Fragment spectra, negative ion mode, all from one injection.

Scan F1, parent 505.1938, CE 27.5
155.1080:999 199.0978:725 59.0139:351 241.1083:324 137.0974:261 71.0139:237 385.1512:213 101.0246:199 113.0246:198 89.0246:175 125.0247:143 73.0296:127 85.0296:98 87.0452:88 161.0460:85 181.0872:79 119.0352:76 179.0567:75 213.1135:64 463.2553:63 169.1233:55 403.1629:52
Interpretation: Ion formula probably C22H33O13-.
Peak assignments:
- 59.0139 = C2H3O2-
- 71.0139 = C3H3O2-
- 73.0296 = C3H5O2-
- 85.0296 = C4H5O2-
- 87.0452 = C4H7O2-
- 89.0246 = C3H5O3-
- 101.0246 = C4H5O3-
- 113.0246 = C5H5O3-
- 119.0352 = C4H7O4-
- 125.0247 = C6H5O3-
- 137.0974 = C9H13O-
- 155.1080 = C9H15O2-
- 161.0460 = C6H9O5-
- 169.1233 = C10H17O2-
- 179.0567 = C6H11O6-
- 181.0872 = C10H13O3-
- 199.0978 = C10H15O4-
- 213.1135 = C11H17O4-
- 241.1083 = C12H17O5-
- 385.1512 = C18H25O9- (C4H8O4 lost)
- 403.1629 = C18H27O10- (C4H6O3 lost)

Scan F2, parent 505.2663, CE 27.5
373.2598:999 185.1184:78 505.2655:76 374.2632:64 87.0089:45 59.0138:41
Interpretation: Ion formula probably C24H41O11-.
Peak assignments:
- 59.0138 = C2H3O2-
- 87.0089 = C3H3O3-
- 185.1184 = C10H17O3-
- 373.2598 = C20H37O6- (C4H4O5 lost)
- 505.2655 = precursor

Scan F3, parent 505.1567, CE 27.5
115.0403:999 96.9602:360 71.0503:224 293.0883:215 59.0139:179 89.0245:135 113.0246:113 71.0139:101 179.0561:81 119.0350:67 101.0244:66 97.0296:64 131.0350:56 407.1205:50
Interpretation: Likely formula C20H28O12 ([M+HCOO]-, ion C21H29O14-).
Peak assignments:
- 59.0139 = C2H3O2-
- 71.0139 = C3H3O2-
- 71.0503 = C4H7O-
- 89.0245 = C3H5O3-
- 97.0296 = C5H5O2-
- 101.0244 = C4H5O3-
- 113.0246 = C5H5O3-
- 115.0403 = C5H7O3-
- 119.0350 = C4H7O4-
- 131.0350 = C5H7O4-
- 179.0561 = C6H11O6-
- 293.0883 = C11H17O9-
- 407.1205 = C16H23O12- (C5H6O2 lost)

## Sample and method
Species named by the depositors: Clematis chinensis
Mass spectrometer: Q Exactive
Dataset: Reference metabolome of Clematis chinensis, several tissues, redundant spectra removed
